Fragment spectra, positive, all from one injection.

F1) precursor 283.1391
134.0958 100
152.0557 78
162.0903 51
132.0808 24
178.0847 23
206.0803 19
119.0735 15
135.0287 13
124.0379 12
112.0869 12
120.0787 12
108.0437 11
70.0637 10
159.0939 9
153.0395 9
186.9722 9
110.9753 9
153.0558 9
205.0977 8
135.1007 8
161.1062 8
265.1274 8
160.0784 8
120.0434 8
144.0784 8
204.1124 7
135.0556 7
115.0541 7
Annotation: Low-mass fragments fit 161.1062 C10H13N2+, 134.0958 C9H12N+. No confident formula. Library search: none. Eluted at 0.6 min.

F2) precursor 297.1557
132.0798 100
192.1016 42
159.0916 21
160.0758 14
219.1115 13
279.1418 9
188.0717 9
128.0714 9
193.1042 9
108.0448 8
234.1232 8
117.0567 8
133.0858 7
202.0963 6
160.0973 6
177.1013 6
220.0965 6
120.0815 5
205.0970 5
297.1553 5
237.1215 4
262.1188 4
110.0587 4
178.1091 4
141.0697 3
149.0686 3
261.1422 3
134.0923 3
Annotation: Ion formula probably C13H21N4O4+. Eluted at 1.9 min.
Peak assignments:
- 108.0448 = C6H6NO+ (C7H15N3O3 lost)
- 110.0587 = C6H8NO+ (C7H13N3O3 lost)
- 132.0798 = C9H10N+ (C4H11N3O4 lost)
- 159.0916 = C10H11N2+ (C3H10N2O4 lost)
- 160.0758 = C10H10NO+ (C3H11N3O3 lost)
- 177.1013 = C10H13N2O+ (C3H8N2O3 lost)
- 192.1016 = C11H14NO2+ (C2H7N3O2 lost)
- 202.0963 = C11H12N3O+ (C2H9NO3 lost)
- 205.0970 = C11H13N2O2+ (C2H8N2O2 lost)
- 219.1115 = C12H15N2O2+ (CH6N2O2 lost)
- 220.0965 = C12H14NO3+ (CH7N3O lost)
- 234.1232 = C12H16N3O2+ (CH5NO2 lost)
- 237.1215 = C12H17N2O3+ (CH4N2O lost)
- 262.1188 = C13H16N3O3+ (H2O + NH3 lost)
- 297.1553 = precursor
Possible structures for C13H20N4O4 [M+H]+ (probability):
- COC(=O)C(CCCNC(=N)N)n1c(C=O)ccc1CO (in silico) (0.15)
- not listed (0.85)

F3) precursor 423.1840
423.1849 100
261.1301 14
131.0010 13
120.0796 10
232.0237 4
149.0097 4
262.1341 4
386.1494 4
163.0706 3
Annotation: Neutral losses: C6H10O5 to 261.1301. Low-mass fragments fit 120.0796 C8H10N+. Often a marker: 120.0796 (phenylalanine immonium); isomers are possible. No confident formula. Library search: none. Eluted at 2.9 min.

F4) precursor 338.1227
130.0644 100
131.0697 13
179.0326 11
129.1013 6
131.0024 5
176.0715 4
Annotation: [M+H]+ of C16H19NO7; a weak lead is 1-DL-(Indole-3-acetyl)-myo-inositol, O=C(Cc1c[nH]c2ccccc12)OC1C(O)C(O)C(O)C(O)C1O or something close to it. Class: Indoles and derivatives. Eluted at 3.1 min.
Peak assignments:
- 130.0644 = C9H8N+
- 179.0326 = C9H7O4+ (C7H13NO3 lost)
Possible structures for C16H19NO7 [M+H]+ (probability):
- 1-DL-(Indole-3-acetyl)-myo-inositol, O=C(Cc1c[nH]c2ccccc12)OC1C(O)C(O)C(O)C(O)C1O (0.26)
- Iaa-glucose, O=C(Cc1c[nH]c2ccccc12)OC1OC(CO)C(O)C(O)C1O (0.15)
- not listed (0.59)

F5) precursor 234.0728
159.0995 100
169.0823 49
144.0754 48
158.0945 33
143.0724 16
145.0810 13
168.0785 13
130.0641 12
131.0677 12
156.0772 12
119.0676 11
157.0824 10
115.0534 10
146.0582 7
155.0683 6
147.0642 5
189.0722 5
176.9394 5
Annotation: Low-mass fragments fit 144.0754 C5H10N3O2+. No confident formula. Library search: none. Eluted at 3.3 min.

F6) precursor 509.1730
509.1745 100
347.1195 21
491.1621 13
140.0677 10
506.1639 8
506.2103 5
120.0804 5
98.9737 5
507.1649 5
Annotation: Neutral losses: H2O to 491.1621, C6H10O5 to 347.1195. Low-mass fragments fit 120.0804 C8H10N+. Often a marker: 120.0804 (phenylalanine immonium); isomers are possible. Tentative formulas, best first: C30H26ClN4O2+ 0.16. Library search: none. Eluted at 3.5 min.

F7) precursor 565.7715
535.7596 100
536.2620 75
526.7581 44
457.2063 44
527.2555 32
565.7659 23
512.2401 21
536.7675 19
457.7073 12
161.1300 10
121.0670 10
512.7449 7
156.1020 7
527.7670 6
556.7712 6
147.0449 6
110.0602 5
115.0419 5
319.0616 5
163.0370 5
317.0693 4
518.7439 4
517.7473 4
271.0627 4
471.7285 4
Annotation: Neutral losses: CH2O to 535.7596. Low-mass fragments fit 156.1020 C8H14NO2+, 110.0602 C6H8NO+. No confident formula. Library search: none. Eluted at 4.4 min.

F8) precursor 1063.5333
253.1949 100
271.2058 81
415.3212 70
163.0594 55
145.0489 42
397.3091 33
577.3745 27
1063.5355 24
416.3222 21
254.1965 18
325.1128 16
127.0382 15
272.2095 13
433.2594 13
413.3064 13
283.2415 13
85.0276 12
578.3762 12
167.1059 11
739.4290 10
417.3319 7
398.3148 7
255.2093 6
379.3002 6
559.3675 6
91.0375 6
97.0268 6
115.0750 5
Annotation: [M+H-H2O]+ of C51H84O24; a weak lead is CC(CCC1(O)OC2CC3C4CC=C5CC(OC6OC(CO)C(OC7OC(CO)C(O)C(O)C7OC7OC(CO)C(O)C(O)C7O)C(O)C6O)CCC5(C)C4CCC3(C)C2C1C)COC1OC(CO)C(O)C(O)C1O or something close to it. Class: Steroids and steroid derivatives. Eluted at 4.7 min.
Peak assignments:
- 85.0276 = C4H5O2+
- 91.0375 = C3H7O3+
- 115.0750 = C6H11O2+
- 127.0382 = C6H7O3+
- 145.0489 = C6H9O4+
- 163.0594 = C6H11O5+
- 167.1059 = C10H15O2+
- 253.1949 = C19H25+
- 255.2093 = C19H27+
- 271.2058 = C19H27O+
- 283.2415 = C21H31+
- 325.1128 = C12H21O10+
- 379.3002 = C27H39O+
- 397.3091 = C27H41O2+
- 415.3212 = C27H43O3+
- 417.3319 = C27H45O3+
- 739.4290 = C32H67O18+
- 1063.5355 = precursor

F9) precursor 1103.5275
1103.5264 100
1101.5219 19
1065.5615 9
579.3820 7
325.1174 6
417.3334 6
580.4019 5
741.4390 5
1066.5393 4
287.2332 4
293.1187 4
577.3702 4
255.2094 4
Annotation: Ion formula probably C53H83O24+. Eluted at 4.7 min.

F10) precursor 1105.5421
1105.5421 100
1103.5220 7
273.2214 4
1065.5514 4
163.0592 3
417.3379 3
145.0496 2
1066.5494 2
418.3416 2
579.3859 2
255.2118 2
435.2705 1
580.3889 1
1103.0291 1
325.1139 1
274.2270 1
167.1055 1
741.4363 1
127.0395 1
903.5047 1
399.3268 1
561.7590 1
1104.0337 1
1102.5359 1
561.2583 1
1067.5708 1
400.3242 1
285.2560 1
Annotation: Ion formula probably C51H86NaO24+. Eluted at 4.7 min.

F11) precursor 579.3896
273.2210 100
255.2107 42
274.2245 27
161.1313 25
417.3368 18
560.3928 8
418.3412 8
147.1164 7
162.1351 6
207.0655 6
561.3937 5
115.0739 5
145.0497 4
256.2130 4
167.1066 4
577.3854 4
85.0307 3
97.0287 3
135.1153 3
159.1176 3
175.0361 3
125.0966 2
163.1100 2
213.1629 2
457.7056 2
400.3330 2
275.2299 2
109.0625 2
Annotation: [M+H]+ of C33H54O8; probably Timosaponin a1, CC1CCC2(OC1)OC1CC3C4CCC5CC(OC6OC(CO)C(O)C(O)C6O)CCC5(C)C4CCC3(C)C1C2C or a near isomer. Eluted at 4.7 min.
Peak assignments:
- 115.0739 = C6H11O2+
- 145.0497 = C6H9O4+
- 147.1164 = C11H15+
- 161.1313 = C12H17+
- 207.0655 = C11H11O4+
- 255.2107 = C19H27+
- 273.2210 = C19H29O+
- 417.3368 = C27H45O3+ (C6H10O5 lost)
Possible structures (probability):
- Timosaponin a1, CC1CCC2(OC1)OC1CC3C4CCC5CC(OC6OC(CO)C(O)C(O)C6O)CCC5(C)C4CCC3(C)C1C2C as [M+H]+ (0.10)
- Asparagoside B, CC(CCC1(O)OC2CC3C4CCC5CC(O)CCC5(C)C4CCC3(C)C2C1C)COC1OC(CO)C(O)C(O)C1O as [M+H-H2O]+ (0.07)
- not listed (0.83)

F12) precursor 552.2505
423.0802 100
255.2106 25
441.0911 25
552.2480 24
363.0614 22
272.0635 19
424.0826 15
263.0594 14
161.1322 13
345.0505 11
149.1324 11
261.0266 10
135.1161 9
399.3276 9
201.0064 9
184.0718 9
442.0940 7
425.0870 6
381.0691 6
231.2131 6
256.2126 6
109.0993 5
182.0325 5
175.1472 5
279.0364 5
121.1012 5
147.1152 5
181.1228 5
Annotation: Low-mass fragments fit 161.1322 C12H17+, 149.1324 C11H17+, 135.1161 C10H15+. No confident formula. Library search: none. Eluted at 5.3 min.

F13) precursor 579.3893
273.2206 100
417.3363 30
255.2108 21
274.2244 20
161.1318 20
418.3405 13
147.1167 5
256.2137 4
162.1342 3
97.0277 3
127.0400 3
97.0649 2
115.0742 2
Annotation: [M+H]+ of C33H54O8; probably Timosaponin a1, CC1CCC2(OC1)OC1CC3C4CCC5CC(OC6OC(CO)C(O)C(O)C6O)CCC5(C)C4CCC3(C)C1C2C or a near isomer. Eluted at 5.3 min.
Peak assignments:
- 147.1167 = C11H15+
- 161.1318 = C12H17+
- 255.2108 = C19H27+
- 273.2206 = C19H29O+
- 417.3363 = C27H45O3+ (C6H10O5 lost)
Possible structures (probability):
- Timosaponin a1, CC1CCC2(OC1)OC1CC3C4CCC5CC(OC6OC(CO)C(O)C(O)C6O)CCC5(C)C4CCC3(C)C1C2C as [M+H]+ (0.10)
- Asparagoside B, CC(CCC1(O)OC2CC3C4CCC5CC(O)CCC5(C)C4CCC3(C)C2C1C)COC1OC(CO)C(O)C(O)C1O as [M+H-H2O]+ (0.07)
- not listed (0.83)

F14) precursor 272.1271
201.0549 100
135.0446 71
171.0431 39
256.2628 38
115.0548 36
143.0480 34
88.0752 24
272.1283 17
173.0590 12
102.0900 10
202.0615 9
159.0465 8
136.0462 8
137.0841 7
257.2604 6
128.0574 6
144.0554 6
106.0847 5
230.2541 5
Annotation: Likely Piperyline, O=C(C=CC=Cc1ccc2c(c1)OCO2)N1CCCC1 (C16H17NO3, [M+H]+). Class: Benzodioxoles. Eluted at 5.9 min.
Peak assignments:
- 88.0752 = C4H10NO+ (C12H8O2 lost)
- 102.0900 = C5H12NO+ (C11H6O2 lost)
- 106.0847 = C4H12NO2+ (C12H6O lost)
- 143.0480 = C10H7O+ (C6H11NO2 lost)
- 171.0431 = C11H7O2+ (C5H11NO lost)
- 173.0590 = C11H9O2+ (*C=CC=Cc1ccc2c(c1)OCO2)
- 201.0549 = C12H9O3+ (*C(=O)C=CC=Cc1ccc2c(c1)OCO2)
- 272.1283 = precursor
Possible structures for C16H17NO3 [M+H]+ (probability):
- Piperyline, O=C(C=CC=Cc1ccc2c(c1)OCO2)N1CCCC1 (0.89)
- not listed (0.11)

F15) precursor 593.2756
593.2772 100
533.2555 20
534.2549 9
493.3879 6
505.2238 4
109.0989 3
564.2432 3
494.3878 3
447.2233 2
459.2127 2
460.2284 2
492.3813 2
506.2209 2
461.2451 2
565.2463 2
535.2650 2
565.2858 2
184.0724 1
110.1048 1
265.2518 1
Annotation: Ion formula probably C35H37N4O5+. Eluted at 8.9 min.
Peak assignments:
- 447.2233 = C27H31N2O4+ (C8H6N2O lost)
- 459.2127 = C29H31O5+ (C6H6N4 lost)
- 461.2451 = C33H33O2+ (C2H4N4O3 lost)
- 505.2238 = C31H29N4O3+ (C4H8O2 lost)
- 533.2555 = C33H33N4O3+ (C2H4O2 lost)
- 535.2650 = C33H35N4O3+ (C2H2O2 lost)
- 564.2432 = C34H34N3O5+ (CH3N lost)
- 593.2772 = precursor

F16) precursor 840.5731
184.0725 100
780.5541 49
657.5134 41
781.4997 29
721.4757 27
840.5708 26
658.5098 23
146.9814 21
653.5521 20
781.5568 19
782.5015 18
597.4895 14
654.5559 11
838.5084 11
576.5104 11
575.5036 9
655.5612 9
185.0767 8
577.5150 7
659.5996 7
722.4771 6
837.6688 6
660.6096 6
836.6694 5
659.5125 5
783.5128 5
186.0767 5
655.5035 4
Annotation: Tentatively the lipid PC 38:5;O2 (C46H82NO10P, [M+H]+). Eluted at 9.1 min.
Peak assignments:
- 184.0725 = C5H15NO4P+
- 577.5150 = C37H69O4+
- 654.5559 = C39H77NO4P+ (C7H6O6 lost)
- 655.5612 = C43H75O4+ (C3H8NO6P lost)
- 721.4757 = C41H70O8P+ (C5H13NO2 lost)
- 780.5541 = C44H79NO8P+ (C2H4O2 lost)
- 781.4997 = C43H74O10P+ (C3H9N lost)
- 782.5015 = C43H75O10P+•
- 783.5128 = C43H76O10P+ (C3H7N lost)
- 840.5708 = precursor

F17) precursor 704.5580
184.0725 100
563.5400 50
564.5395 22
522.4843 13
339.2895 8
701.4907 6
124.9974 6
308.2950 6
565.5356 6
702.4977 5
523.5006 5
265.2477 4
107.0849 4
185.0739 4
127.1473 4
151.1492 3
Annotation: Ion formula probably C39H79NO7P+. Class: Glycerophospholipids. Eluted at 9.9 min.
Peak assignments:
- 107.0849 = C8H11+
- 184.0725 = C5H15NO4P+
- 308.2950 = C20H38NO+
- 339.2895 = C21H39O3+
- 522.4843 = C33H64NO3+ (C6H15O4P lost)
- 563.5400 = C37H71O3+ (C2H8NO4P lost)

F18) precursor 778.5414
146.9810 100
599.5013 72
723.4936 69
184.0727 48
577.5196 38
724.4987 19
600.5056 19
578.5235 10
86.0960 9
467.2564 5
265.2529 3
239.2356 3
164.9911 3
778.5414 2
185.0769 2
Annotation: The ion is C44H77NO8P+. Class: Glycerophospholipids. Eluted at 10.0 min.
Peak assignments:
- 86.0960 = C5H12N+
- 184.0727 = C5H15NO4P+
- 467.2564 = C25H40O6P+
- 599.5013 = C39H67O4+ (C5H10NO4P lost)
- 723.4936 = C41H72O8P+ (C3H5N lost)
- 778.5414 = precursor

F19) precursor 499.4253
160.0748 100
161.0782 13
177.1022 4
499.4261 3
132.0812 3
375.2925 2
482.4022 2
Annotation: [M+H]+ of C32H54N2O2; probably N-behenoyl-5-hydroxytryptamide, CCCCCCCCCCCCCCCCCCCCCC(=O)NCCc1c[nH]c2ccc(O)cc12 or a near isomer. Class: Indoles and derivatives. Eluted at 10.0 min.
Peak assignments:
- 160.0748 = C10H10NO+
- 499.4261 = precursor
Possible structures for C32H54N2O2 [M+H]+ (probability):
- N-behenoyl-5-hydroxytryptamide, CCCCCCCCCCCCCCCCCCCCCC(=O)NCCc1c[nH]c2ccc(O)cc12 (0.89)
- not listed (0.11)

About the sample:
Source given for the study: food metagenome
Instrument: maXis
Preparation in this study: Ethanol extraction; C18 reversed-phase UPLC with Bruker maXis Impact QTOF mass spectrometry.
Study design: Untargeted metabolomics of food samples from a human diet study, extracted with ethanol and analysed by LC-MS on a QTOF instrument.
Sample metadata: extract: ethanol; method: C18 RP-UPLC, Bruker maXis Impact QTOF; material: food
Dataset: ONR - Human Diet - QTOF
MassIVE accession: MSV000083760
